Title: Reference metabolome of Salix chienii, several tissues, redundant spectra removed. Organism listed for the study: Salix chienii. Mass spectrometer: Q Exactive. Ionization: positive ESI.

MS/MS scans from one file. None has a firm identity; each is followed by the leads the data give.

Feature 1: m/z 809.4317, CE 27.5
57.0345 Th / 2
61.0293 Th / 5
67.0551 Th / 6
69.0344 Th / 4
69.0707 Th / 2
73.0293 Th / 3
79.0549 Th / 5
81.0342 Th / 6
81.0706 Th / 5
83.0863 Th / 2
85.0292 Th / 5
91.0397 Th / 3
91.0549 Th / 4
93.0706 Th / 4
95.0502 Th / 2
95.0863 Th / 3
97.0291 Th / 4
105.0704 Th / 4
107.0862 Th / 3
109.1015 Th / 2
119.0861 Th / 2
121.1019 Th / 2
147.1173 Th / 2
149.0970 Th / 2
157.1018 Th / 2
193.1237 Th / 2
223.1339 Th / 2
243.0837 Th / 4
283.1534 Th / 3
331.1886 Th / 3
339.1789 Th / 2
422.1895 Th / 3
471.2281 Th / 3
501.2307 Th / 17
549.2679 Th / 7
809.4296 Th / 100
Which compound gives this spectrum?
By mass alone: 157.1018 C12H13+, 149.0970 C10H13O+, 147.1173 C11H15+, 121.1019 C9H13+, 119.0861 C9H11+, 109.1015 C8H13+, 107.0862 C8H11+, 105.0704 C8H9+, 97.0291 C5H5O2+, 95.0863 C7H11+, 93.0706 C7H9+, 91.0549 C7H7+, 91.0397 C3H7O3+, 85.0292 C4H5O2+, 83.0863 C6H11+, 81.0706 C6H9+, 81.0342 C5H5O+, 79.0549 C6H7+, 69.0707 C5H9+, 69.0344 C4H5O+, 67.0551 C5H7+, 61.0293 C2H5O2+. Formula: undetermined. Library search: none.

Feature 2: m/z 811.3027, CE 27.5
65.0395 Th / 5 [C5H5+]
92.0501 Th / 6 [C6H6N+]
94.0657 Th / 6 [C6H8N+]
126.0918 Th / 6 [C7H12NO+]
134.0602 Th / 9 [C8H8NO+]
136.0760 Th / 7 [C8H10NO+]
138.0548 Th / 5 [C7H8NO2+]
150.0550 Th / 5 [C8H8NO2+]
152.0710 Th / 5 [C8H10NO2+]
166.0501 Th / 37 [C8H8NO3+]
176.0344 Th / 14 [C9H6NO3+]
178.0500 Th / 39 [C9H8NO3+]
211.0867 Th / 5 [C13H11N2O+]
212.0934 Th / 7
225.1024 Th / 5 [C14H13N2O+]
227.0827 Th / 4
227.1178 Th / 13 [C14H15N2O+]
240.0886 Th / 4
241.0968 Th / 7 [C14H13N2O2+]
253.0976 Th / 12 [C15H13N2O2+]
255.1127 Th / 9 [C15H15N2O2+]
257.0923 Th / 7 [C14H13N2O3+]
257.1277 Th / 5
270.0996 Th / 5
271.1078 Th / 27 [C15H15N2O3+]
273.1234 Th / 5 [C15H17N2O3+]
283.1077 Th / 100 [C16H15N2O3+]
295.1068 Th / 4
301.1184 Th / 98 [C16H17N2O4+]
313.1186 Th / 8 [C17H17N2O4+]
319.1295 Th / 14 [C16H19N2O5+]
478.1640 Th / 4
587.2502 Th / 4
595.2173 Th / 9
613.2297 Th / 50
631.2401 Th / 80
Which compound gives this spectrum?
Tentative composition C39H47N4O15+. Confidence 0.60.

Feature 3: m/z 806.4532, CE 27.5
57.0344 Th / 23 [C3H5O+]
67.0551 Th / 100 [C5H7+]
69.0708 Th / 17 [C5H9+]
79.0549 Th / 46 [C6H7+]
81.0342 Th / 75 [C5H5O+]
81.0706 Th / 58 [C6H9+]
83.0498 Th / 22 [C5H7O+]
83.0862 Th / 37 [C6H11+]
85.0290 Th / 34 [C4H5O2+]
91.0548 Th / 55 [C7H7+]
93.0704 Th / 23 [C7H9+]
95.0498 Th / 32 [C6H7O+]
95.0860 Th / 21 [C7H11+]
97.1017 Th / 17 [C7H13+]
105.0704 Th / 34 [C8H9+]
107.0860 Th / 18 [C8H11+]
109.1016 Th / 69 [C8H13+]
111.0808 Th / 16 [C7H11O+]
119.0858 Th / 27 [C9H11+]
121.1015 Th / 15 [C9H13+]
131.0857 Th / 19 [C10H11+]
133.1013 Th / 19 [C10H13+]
147.1168 Th / 19 [C11H15+]
157.1014 Th / 17 [C12H13+]
173.1178 Th / 15 [C9H17O3+]
175.1120 Th / 19 [C12H15O+]
193.1226 Th / 65 [C12H17O2+]
211.1330 Th / 81 [C12H19O3+]
229.1436 Th / 71 [C12H21O4+]
267.1592 Th / 37 [C15H23O4+]
285.1697 Th / 65 [C15H25O5+]
301.1646 Th / 18 [C15H25O6+]
399.2380 Th / 29 [C21H35O7+]
421.2591 Th / 14 [C24H37O6+]
439.2689 Th / 43 [C24H39O7+]
609.3629 Th / 48 [C33H53O10+]
Annotation?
Tentative composition C39H68NO16+. Confidence 0.77.

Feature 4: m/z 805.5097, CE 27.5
57.0344 Th / 23 [C3H5O+]
67.0551 Th / 77 [C5H7+]
69.0707 Th / 15 [C5H9+]
79.0550 Th / 50 [C6H7+]
81.0705 Th / 58 [C6H9+]
83.0861 Th / 11 [C6H11+]
85.0653 Th / 9 [C5H9O+]
91.0549 Th / 39 [C7H7+]
93.0704 Th / 52 [C7H9+]
95.0497 Th / 54 [C6H7O+]
95.0861 Th / 38 [C7H11+]
105.0704 Th / 30 [C8H9+]
107.0496 Th / 12 [C7H7O+]
107.0860 Th / 32 [C8H11+]
109.0652 Th / 57 [C7H9O+]
109.1017 Th / 15 [C8H13+]
113.0601 Th / 31 [C6H9O2+]
117.0700 Th / 17 [C9H9+]
119.0858 Th / 21 [C9H11+]
121.1016 Th / 15 [C9H13+]
129.0701 Th / 8 [C10H9+]
131.0858 Th / 19 [C10H11+]
133.1010 Th / 13 [C10H13+]
135.0805 Th / 41 [C9H11O+]
145.1014 Th / 12 [C11H13+]
147.1166 Th / 9 [C11H15+]
159.1170 Th / 8 [C12H15+]
184.0736 Th / 12 [C9H12O4+•]
217.1591 Th / 11 [C15H21O+]
273.1849 Th / 33 [C18H25O2+]
291.1955 Th / 100 [C18H27O3+]
335.2578 Th / 88 [C21H35O3+]
347.2230 Th / 11 [C21H31O4+]
365.2326 Th / 16 [C21H33O5+]
607.4363 Th / 16 [C39H59O5+]
625.4464 Th / 75 [C39H61O6+]
Which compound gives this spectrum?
Tentative composition C45H73O12+. Confidence 0.53.

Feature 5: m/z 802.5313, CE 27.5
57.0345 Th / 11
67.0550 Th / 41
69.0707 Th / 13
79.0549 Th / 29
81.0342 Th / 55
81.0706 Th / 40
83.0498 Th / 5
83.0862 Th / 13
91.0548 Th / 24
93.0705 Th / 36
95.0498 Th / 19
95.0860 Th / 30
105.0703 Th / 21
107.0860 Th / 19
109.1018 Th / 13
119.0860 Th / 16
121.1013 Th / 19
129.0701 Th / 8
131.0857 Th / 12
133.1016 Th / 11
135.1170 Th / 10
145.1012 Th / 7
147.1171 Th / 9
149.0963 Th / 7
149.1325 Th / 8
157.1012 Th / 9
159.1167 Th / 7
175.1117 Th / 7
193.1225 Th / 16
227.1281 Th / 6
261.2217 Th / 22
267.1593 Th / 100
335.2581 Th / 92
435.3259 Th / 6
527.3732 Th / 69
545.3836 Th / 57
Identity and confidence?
By mass alone: 159.1167 C12H15+, 157.1012 C12H13+, 149.1325 C11H17+, 149.0963 C10H13O+, 147.1171 C11H15+, 145.1012 C11H13+, 135.1170 C10H15+, 133.1016 C10H13+, 131.0857 C10H11+, 129.0701 C10H9+, 121.1013 C9H13+, 119.0860 C9H11+, 109.1018 C8H13+, 107.0860 C8H11+, 105.0703 C8H9+, 95.0860 C7H11+, 95.0498 C6H7O+, 93.0705 C7H9+, 91.0548 C7H7+, 83.0862 C6H11+, 83.0498 C5H7O+, 81.0706 C6H9+, 81.0342 C5H5O+, 79.0549 C6H7+, 69.0707 C5H9+, 67.0550 C5H7+. Formula: undetermined. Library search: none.

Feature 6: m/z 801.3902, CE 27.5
67.0551 Th / 22 [C5H7+]
69.0343 Th / 20 [C4H5O+]
79.0550 Th / 23 [C6H7+]
81.0342 Th / 100 [C5H5O+]
81.0706 Th / 26 [C6H9+]
83.0498 Th / 23 [C5H7O+]
83.0862 Th / 22 [C6H11+]
85.0291 Th / 25 [C4H5O2+]
91.0548 Th / 29 [C7H7+]
93.0705 Th / 18 [C7H9+]
95.0497 Th / 28 [C6H7O+]
95.0861 Th / 11 [C7H11+]
97.0290 Th / 22 [C5H5O2+]
105.0703 Th / 22 [C8H9+]
107.0497 Th / 11 [C7H7O+]
107.0860 Th / 11 [C8H11+]
109.0289 Th / 18 [C6H5O2+]
111.0445 Th / 12 [C6H7O2+]
111.0808 Th / 12 [C7H11O+]
119.0859 Th / 19 [C9H11+]
127.0391 Th / 14 [C6H7O3+]
129.0701 Th / 14 [C10H9+]
131.0856 Th / 11 [C10H11+]
147.1169 Th / 21 [C11H15+]
157.1014 Th / 12 [C12H13+]
175.1121 Th / 14 [C12H15O+]
193.1225 Th / 43 [C12H17O2+]
211.1330 Th / 57 [C12H19O3+]
267.1591 Th / 28 [C15H23O4+]
285.1697 Th / 24 [C15H25O5+]
429.2125 Th / 16 [C21H33O9+]
459.2741 Th / 18 [C27H39O6+]
477.2853 Th / 22 [C27H41O7+]
495.2957 Th / 14 [C27H43O8+]
621.3264 Th / 19 [C33H49O11+]
639.3373 Th / 31 [C33H51O12+]
Which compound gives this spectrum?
Tentative composition C39H61O17+. Confidence 0.81.

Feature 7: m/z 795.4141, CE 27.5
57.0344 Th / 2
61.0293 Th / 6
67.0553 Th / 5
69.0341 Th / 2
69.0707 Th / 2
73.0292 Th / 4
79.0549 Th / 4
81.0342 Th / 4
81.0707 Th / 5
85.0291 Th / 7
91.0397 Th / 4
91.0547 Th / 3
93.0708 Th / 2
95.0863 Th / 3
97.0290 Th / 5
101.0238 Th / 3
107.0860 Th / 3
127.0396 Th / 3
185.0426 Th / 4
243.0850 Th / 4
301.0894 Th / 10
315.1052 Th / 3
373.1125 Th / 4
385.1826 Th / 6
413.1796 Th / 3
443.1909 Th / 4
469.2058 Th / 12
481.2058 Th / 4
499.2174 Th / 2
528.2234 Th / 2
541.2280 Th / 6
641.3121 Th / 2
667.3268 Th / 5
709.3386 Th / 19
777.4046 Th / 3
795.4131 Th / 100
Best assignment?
Mass differences fit H2O to 777.4046. By mass alone: 127.0396 C6H7O3+, 107.0860 C8H11+, 101.0238 C4H5O3+, 97.0290 C5H5O2+, 95.0863 C7H11+, 93.0708 C7H9+, 91.0547 C7H7+, 91.0397 C3H7O3+, 85.0291 C4H5O2+, 81.0707 C6H9+, 81.0342 C5H5O+, 79.0549 C6H7+, 73.0292 C3H5O2+, 69.0707 C5H9+, 69.0341 C4H5O+. Formula: undetermined. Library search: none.

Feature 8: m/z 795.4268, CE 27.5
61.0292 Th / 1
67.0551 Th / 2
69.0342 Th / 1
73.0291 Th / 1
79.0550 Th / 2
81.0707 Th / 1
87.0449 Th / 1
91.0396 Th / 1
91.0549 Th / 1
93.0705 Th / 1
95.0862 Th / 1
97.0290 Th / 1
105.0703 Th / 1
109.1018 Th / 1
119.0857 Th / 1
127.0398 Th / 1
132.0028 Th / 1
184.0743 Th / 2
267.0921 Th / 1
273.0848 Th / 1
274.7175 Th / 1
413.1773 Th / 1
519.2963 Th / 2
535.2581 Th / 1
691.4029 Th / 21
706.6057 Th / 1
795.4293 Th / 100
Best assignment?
By mass alone: 127.0398 C6H7O3+, 109.1018 C8H13+, 97.0290 C5H5O2+, 95.0862 C7H11+, 93.0705 C7H9+, 91.0549 C7H7+, 87.0449 C4H7O2+, 81.0707 C6H9+, 79.0550 C6H7+, 67.0551 C5H7+, 61.0292 C2H5O2+. Formula: undetermined. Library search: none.

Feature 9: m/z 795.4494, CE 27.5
57.0344 Th / 2 [C3H5O+]
61.0293 Th / 5 [C2H5O2+]
67.0550 Th / 4 [C5H7+]
69.0344 Th / 3 [C4H5O+]
69.0708 Th / 2 [C5H9+]
71.0500 Th / 1 [C4H7O+]
73.0292 Th / 3 [C3H5O2+]
79.0550 Th / 5 [C6H7+]
81.0342 Th / 3 [C5H5O+]
81.0707 Th / 5 [C6H9+]
85.0291 Th / 5 [C4H5O2+]
91.0397 Th / 2 [C3H7O3+]
91.0547 Th / 4 [C7H7+]
93.0705 Th / 5 [C7H9+]
95.0497 Th / 1 [C6H7O+]
95.0862 Th / 2 [C7H11+]
97.0289 Th / 4 [C5H5O2+]
101.0237 Th / 1 [C4H5O3+]
105.0704 Th / 4 [C8H9+]
107.0858 Th / 3 [C8H11+]
109.1017 Th / 1 [C8H13+]
119.0862 Th / 2 [C9H11+]
121.1020 Th / 2 [C9H13+]
127.0394 Th / 1 [C6H7O3+]
129.0705 Th / 1 [C10H9+]
131.0861 Th / 2 [C10H11+]
133.1014 Th / 3 [C10H13+]
135.1170 Th / 1 [C10H15+]
147.1174 Th / 2 [C11H15+]
243.0843 Th / 4 [C9H16NaO6+]
283.1521 Th / 5 [C13H24NaO5+]
301.0887 Th / 1 [C11H18NaO8+]
501.2305 Th / 12 [C22H38NaO11+]
535.2888 Th / 8
573.2534 Th / 1
795.4510 Th / 100 [C40H68NaO14+ (precursor)]
Annotation?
Tentative composition C40H68NaO14+. Confidence 0.59.

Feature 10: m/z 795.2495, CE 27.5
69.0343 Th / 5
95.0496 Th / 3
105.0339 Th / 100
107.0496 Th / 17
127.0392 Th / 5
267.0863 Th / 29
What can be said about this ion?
By mass alone: 127.0392 C6H7O3+, 107.0496 C7H7O+. Formula: undetermined. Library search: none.

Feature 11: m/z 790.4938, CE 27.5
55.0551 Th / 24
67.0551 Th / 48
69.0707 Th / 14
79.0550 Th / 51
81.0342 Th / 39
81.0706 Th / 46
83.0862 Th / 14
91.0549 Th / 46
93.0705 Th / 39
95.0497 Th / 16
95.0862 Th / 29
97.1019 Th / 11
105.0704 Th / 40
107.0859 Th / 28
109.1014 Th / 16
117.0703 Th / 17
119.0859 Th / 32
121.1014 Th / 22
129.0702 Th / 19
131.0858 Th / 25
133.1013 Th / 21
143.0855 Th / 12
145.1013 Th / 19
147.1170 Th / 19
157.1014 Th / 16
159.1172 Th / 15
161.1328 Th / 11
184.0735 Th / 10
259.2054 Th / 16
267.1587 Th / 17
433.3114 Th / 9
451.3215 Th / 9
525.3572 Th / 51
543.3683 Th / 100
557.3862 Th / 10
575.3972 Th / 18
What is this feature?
By mass alone: 161.1328 C12H17+, 159.1172 C12H15+, 157.1014 C12H13+, 147.1170 C11H15+, 145.1013 C11H13+, 143.0855 C11H11+, 133.1013 C10H13+, 131.0858 C10H11+, 129.0702 C10H9+, 121.1014 C9H13+, 119.0859 C9H11+, 117.0703 C9H9+, 109.1014 C8H13+, 107.0859 C8H11+, 105.0704 C8H9+, 97.1019 C7H13+, 95.0862 C7H11+, 95.0497 C6H7O+, 93.0705 C7H9+, 91.0549 C7H7+, 83.0862 C6H11+, 81.0706 C6H9+, 81.0342 C5H5O+, 79.0550 C6H7+, 69.0707 C5H9+, 67.0551 C5H7+. Formula: undetermined. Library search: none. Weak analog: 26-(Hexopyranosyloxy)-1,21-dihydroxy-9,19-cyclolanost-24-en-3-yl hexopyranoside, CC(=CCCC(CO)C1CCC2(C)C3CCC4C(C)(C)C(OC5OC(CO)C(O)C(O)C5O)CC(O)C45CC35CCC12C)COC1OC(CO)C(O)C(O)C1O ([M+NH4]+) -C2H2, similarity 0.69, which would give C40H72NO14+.

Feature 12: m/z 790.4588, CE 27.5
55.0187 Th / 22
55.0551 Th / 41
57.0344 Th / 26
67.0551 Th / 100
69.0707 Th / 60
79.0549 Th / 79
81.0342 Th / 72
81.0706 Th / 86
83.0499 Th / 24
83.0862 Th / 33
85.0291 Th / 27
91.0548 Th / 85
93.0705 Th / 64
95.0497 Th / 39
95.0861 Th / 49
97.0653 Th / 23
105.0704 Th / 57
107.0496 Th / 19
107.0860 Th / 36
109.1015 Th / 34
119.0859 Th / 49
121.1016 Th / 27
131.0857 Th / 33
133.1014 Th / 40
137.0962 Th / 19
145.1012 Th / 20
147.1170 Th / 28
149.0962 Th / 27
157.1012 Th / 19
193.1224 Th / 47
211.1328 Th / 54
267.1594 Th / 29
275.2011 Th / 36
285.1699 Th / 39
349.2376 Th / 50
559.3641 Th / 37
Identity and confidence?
By mass alone: 157.1012 C12H13+, 147.1170 C11H15+, 145.1012 C11H13+, 137.0962 C9H13O+, 133.1014 C10H13+, 131.0857 C10H11+, 121.1016 C9H13+, 119.0859 C9H11+, 109.1015 C8H13+, 107.0860 C8H11+, 107.0496 C7H7O+, 105.0704 C8H9+, 97.0653 C6H9O+, 95.0861 C7H11+, 95.0497 C6H7O+, 93.0705 C7H9+, 91.0548 C7H7+, 85.0291 C4H5O2+, 83.0862 C6H11+, 83.0499 C5H7O+, 81.0706 C6H9+, 81.0342 C5H5O+, 79.0549 C6H7+, 69.0707 C5H9+, 67.0551 C5H7+, 55.0187 C3H3O+. Formula: undetermined. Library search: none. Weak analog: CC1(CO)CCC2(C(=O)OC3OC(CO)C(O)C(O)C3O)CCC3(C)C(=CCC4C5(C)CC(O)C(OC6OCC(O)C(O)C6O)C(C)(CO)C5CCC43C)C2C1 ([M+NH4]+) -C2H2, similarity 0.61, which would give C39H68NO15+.

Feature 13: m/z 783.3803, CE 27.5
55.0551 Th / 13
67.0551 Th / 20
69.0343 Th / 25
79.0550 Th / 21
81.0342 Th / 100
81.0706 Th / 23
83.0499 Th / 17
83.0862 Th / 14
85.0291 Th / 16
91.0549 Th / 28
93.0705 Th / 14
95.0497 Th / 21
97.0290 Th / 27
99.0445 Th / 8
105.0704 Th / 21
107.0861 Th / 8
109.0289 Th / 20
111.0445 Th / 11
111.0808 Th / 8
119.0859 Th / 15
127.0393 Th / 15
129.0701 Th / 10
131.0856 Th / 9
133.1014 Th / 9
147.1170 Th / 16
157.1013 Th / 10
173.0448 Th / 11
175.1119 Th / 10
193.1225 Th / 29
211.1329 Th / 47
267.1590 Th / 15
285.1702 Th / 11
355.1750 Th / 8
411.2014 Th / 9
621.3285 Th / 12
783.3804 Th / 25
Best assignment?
Mass differences fit C6H10O5 to 621.3285. By mass alone: 157.1013 C12H13+, 147.1170 C11H15+, 133.1014 C10H13+, 131.0856 C10H11+, 129.0701 C10H9+, 127.0393 C6H7O3+, 119.0859 C9H11+, 111.0808 C7H11O+, 111.0445 C6H7O2+, 109.0289 C6H5O2+, 107.0861 C8H11+, 105.0704 C8H9+, 99.0445 C5H7O2+, 97.0290 C5H5O2+, 95.0497 C6H7O+, 93.0705 C7H9+, 91.0549 C7H7+, 85.0291 C4H5O2+, 83.0862 C6H11+, 83.0499 C5H7O+, 81.0706 C6H9+, 81.0342 C5H5O+, 79.0550 C6H7+, 69.0343 C4H5O+, 67.0551 C5H7+. Formula: undetermined. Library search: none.

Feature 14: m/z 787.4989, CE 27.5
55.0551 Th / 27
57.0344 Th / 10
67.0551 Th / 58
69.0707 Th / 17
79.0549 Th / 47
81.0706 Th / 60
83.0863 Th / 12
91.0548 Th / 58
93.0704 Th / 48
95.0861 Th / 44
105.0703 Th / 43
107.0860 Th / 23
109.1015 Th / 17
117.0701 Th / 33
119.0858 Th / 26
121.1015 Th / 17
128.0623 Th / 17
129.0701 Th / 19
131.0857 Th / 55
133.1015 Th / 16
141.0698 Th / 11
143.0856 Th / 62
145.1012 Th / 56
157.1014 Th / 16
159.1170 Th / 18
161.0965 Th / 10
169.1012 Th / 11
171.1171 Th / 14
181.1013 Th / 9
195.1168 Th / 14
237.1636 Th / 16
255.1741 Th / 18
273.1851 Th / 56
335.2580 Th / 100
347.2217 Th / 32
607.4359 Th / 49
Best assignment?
Mass differences fit C6H12O6 to 607.4359. By mass alone: 171.1171 C13H15+, 169.1012 C13H13+, 159.1170 C12H15+, 157.1014 C12H13+, 145.1012 C11H13+, 143.0856 C11H11+, 141.0698 C11H9+, 133.1015 C10H13+, 131.0857 C10H11+, 129.0701 C10H9+, 121.1015 C9H13+, 119.0858 C9H11+, 117.0701 C9H9+, 109.1015 C8H13+, 107.0860 C8H11+, 105.0703 C8H9+, 95.0861 C7H11+, 93.0704 C7H9+, 91.0548 C7H7+, 83.0863 C6H11+, 81.0706 C6H9+, 79.0549 C6H7+, 69.0707 C5H9+, 67.0551 C5H7+. Formula: undetermined. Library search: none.

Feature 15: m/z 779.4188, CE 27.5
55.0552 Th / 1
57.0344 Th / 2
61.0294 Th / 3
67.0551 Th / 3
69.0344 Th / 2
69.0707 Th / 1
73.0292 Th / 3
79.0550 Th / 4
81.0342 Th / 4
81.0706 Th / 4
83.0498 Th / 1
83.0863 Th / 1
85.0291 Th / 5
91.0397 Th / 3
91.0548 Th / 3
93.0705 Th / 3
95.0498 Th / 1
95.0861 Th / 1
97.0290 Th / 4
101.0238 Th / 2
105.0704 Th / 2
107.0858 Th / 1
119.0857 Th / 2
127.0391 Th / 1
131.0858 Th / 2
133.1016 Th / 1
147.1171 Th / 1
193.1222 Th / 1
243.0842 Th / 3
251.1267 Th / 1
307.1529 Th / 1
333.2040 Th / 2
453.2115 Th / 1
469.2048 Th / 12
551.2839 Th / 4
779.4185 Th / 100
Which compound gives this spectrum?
By mass alone: 147.1171 C11H15+, 133.1016 C10H13+, 131.0858 C10H11+, 127.0391 C6H7O3+, 119.0857 C9H11+, 107.0858 C8H11+, 105.0704 C8H9+, 101.0238 C4H5O3+, 97.0290 C5H5O2+, 95.0861 C7H11+, 95.0498 C6H7O+, 93.0705 C7H9+, 91.0548 C7H7+, 91.0397 C3H7O3+, 85.0291 C4H5O2+, 83.0863 C6H11+, 83.0498 C5H7O+, 81.0706 C6H9+, 81.0342 C5H5O+, 79.0550 C6H7+, 73.0292 C3H5O2+, 69.0707 C5H9+, 69.0344 C4H5O+, 67.0551 C5H7+. Formula: undetermined. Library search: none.

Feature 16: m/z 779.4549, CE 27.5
55.0551 Th / 1 [C4H7+]
57.0345 Th / 2 [C3H5O+]
61.0293 Th / 5 [C2H5O2+]
67.0550 Th / 4 [C5H7+]
69.0343 Th / 3 [C4H5O+]
69.0706 Th / 1 [C5H9+]
71.0499 Th / 1 [C4H7O+]
73.0293 Th / 4 [C3H5O2+]
79.0549 Th / 3 [C6H7+]
81.0343 Th / 3 [C5H5O+]
81.0705 Th / 4 [C6H9+]
85.0291 Th / 5 [C4H5O2+]
91.0396 Th / 4 [C3H7O3+]
91.0548 Th / 2 [C7H7+]
93.0704 Th / 4 [C7H9+]
95.0497 Th / 1 [C6H7O+]
95.0861 Th / 3 [C7H11+]
97.0289 Th / 4 [C5H5O2+]
99.0449 Th / 1 [C5H7O2+]
101.0238 Th / 2 [C4H5O3+]
105.0703 Th / 2 [C8H9+]
107.0862 Th / 2 [C8H11+]
109.1013 Th / 1 [C8H13+]
119.0860 Th / 1 [C9H11+]
121.1015 Th / 2 [C9H13+]
127.0393 Th / 1 [C6H7O3+]
131.0860 Th / 1 [C10H11+]
133.1016 Th / 1 [C10H13+]
147.1169 Th / 1 [C11H15+]
149.0965 Th / 1 [C10H13O+]
243.0839 Th / 2 [C9H16NaO6+]
283.1518 Th / 5 [C13H24NaO5+]
335.2597 Th / 1 [C21H35O3+]
501.2303 Th / 6 [C22H38NaO11+]
519.2930 Th / 8 [C27H44NaO8+]
779.4550 Th / 100 [C40H68NaO13+ (precursor)]
What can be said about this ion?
Ion C40H68NaO13+, likely [M+Na]+ of C40H68O13; structure open. Confidence 0.81.
